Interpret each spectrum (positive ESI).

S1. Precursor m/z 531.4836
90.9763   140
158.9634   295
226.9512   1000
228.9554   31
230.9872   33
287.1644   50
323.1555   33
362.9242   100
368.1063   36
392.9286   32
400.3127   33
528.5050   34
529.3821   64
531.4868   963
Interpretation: Ion formula probably C32H64N2NaO2+. This ion alone may not settle the call. Some main peaks are unassigned, so the spectrum may be mixed. Observed at 9.7 min.

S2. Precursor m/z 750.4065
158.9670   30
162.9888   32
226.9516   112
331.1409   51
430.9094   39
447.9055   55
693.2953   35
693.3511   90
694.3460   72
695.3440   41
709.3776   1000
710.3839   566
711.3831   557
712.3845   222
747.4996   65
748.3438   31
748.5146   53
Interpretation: Candidate ion formulas, none certain: C39H60NO13+ (score 0.26, explains 51%). Observed at 9.7 min.

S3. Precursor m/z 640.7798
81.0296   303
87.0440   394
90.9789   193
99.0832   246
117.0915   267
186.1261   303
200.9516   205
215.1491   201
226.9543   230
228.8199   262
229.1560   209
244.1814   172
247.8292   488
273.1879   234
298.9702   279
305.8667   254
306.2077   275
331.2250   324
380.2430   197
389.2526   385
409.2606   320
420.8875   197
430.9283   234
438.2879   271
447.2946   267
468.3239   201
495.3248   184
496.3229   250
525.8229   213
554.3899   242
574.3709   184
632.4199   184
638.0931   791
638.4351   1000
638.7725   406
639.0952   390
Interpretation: Small ions: 117.0915 C6H13O2+, 87.0440 C4H7O2+. Observed at 9.8 min.

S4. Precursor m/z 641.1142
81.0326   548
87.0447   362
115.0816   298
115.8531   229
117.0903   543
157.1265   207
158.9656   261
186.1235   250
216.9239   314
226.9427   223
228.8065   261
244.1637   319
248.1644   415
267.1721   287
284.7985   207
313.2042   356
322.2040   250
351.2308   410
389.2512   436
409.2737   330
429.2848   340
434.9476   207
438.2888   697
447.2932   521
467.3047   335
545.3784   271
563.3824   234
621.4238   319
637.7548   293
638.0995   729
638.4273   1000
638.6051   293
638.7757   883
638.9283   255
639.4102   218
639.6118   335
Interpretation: Ion formula probably C30H25O16+. This scan alone may not settle the call. Some main peaks are unassigned, so the spectrum may be mixed. Observed at 9.8 min.

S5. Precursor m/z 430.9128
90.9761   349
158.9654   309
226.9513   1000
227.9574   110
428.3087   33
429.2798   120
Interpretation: Likely inorganic or metal-containing ion. Estimated probability 0.80. Observed at 9.8 min.

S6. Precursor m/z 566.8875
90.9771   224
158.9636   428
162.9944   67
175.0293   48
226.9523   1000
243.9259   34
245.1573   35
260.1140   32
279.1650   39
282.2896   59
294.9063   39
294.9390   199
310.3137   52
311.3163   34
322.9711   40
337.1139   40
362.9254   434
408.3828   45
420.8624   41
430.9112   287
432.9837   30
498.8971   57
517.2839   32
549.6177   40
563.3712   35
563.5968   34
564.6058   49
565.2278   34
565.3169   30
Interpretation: Likely inorganic or metal-containing ion. Estimated probability 0.80. Observed at 9.8 min.

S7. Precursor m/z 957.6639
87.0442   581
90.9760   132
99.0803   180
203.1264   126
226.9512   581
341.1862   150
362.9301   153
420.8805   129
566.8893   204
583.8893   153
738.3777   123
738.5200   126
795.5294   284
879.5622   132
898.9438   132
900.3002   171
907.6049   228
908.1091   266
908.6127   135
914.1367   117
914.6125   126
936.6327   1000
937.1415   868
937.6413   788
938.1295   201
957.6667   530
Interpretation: Small ions: 99.0803 C6H11O+, 87.0442 C4H7O2+. Observed at 9.8 min.

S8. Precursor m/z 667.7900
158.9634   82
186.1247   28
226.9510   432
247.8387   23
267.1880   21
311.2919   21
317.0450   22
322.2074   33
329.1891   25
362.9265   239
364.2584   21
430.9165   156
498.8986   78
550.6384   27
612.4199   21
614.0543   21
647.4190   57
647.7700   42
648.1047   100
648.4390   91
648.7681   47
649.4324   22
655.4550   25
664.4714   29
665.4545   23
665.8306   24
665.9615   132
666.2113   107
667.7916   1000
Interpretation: Likely inorganic or metal-containing ion. Estimated probability 0.80. Observed at 9.9 min.

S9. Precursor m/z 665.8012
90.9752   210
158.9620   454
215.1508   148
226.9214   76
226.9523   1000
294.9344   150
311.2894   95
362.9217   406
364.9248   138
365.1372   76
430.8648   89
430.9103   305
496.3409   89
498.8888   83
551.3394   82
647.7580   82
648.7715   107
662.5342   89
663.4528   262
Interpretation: Likely inorganic or metal-containing ion. Estimated probability 0.80. Observed at 9.9 min.

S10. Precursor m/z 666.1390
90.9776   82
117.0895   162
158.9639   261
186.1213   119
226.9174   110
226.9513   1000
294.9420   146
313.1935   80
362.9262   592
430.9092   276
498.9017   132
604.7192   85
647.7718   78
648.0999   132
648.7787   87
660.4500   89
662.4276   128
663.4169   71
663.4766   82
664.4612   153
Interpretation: Likely inorganic or metal-containing ion. Estimated probability 0.80. Observed at 9.9 min.

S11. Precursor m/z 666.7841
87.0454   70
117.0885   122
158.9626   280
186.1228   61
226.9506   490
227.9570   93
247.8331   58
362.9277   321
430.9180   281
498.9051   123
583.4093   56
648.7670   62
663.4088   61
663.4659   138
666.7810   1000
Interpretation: Likely inorganic or metal-containing ion. This scan alone may not settle the call. Estimated probability 0.74. Observed at 9.9 min.

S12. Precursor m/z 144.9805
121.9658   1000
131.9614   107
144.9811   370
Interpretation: Likely inorganic or metal-containing ion. Estimated probability 0.80. Observed at 10.0 min.

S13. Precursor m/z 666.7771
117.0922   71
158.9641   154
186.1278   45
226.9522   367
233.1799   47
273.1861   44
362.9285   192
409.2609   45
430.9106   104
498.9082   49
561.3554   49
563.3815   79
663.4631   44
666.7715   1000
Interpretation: Likely inorganic or metal-containing ion. Estimated probability 0.80. Observed at 10.0 min.

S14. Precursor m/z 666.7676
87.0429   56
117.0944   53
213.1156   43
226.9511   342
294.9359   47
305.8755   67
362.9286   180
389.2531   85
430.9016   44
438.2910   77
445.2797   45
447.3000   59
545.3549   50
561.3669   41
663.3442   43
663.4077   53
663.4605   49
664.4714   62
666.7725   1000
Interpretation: Likely inorganic or metal-containing ion. This scan alone may not settle the call. Estimated probability 0.78. Observed at 10.1 min.

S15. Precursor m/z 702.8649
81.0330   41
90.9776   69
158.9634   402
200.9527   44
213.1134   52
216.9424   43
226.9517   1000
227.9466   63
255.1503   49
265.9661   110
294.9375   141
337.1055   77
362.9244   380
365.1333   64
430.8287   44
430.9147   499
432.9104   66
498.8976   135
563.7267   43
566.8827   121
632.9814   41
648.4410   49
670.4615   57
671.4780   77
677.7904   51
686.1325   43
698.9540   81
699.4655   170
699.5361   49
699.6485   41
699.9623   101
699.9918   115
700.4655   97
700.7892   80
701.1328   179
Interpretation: Likely salt cluster ion: C10H6O16F6Na9+. This scan alone may not settle the call. Estimated probability 0.89. Observed at 10.1 min.

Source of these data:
Organism or sample type: Homo sapiens
Acquired on: maXis
Study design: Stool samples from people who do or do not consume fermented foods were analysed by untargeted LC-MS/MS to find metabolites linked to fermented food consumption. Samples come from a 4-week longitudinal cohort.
Sample: material: feces
Project: Danone fermentation study
Accession: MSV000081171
